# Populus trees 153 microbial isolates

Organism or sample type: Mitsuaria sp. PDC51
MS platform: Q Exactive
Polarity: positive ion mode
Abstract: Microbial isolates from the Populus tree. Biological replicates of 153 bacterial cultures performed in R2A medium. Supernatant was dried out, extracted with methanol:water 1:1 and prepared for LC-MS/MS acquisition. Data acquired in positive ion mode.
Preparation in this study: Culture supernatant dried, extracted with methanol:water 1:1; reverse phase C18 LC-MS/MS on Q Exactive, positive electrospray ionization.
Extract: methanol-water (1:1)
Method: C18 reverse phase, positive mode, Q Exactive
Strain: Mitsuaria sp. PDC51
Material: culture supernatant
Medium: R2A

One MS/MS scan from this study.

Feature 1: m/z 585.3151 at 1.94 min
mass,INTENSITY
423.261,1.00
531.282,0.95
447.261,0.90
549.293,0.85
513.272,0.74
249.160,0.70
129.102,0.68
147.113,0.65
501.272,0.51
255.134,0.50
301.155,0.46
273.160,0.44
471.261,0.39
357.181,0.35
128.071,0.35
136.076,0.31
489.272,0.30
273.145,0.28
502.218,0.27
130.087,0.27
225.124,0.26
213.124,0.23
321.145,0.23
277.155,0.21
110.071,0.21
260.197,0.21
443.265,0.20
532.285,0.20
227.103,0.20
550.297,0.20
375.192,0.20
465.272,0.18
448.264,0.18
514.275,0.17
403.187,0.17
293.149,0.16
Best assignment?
Losses from the precursor: 2 H2O to 549.293, C6H10O5 to 423.261. Fragments with one fitting formula: 147.113 C6H15N2O2+, 136.076 C8H10NO+, 130.087 C6H12NO2+, 128.071 C6H10NO2+, 110.071 C5H8N3+. Formula: undetermined. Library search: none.
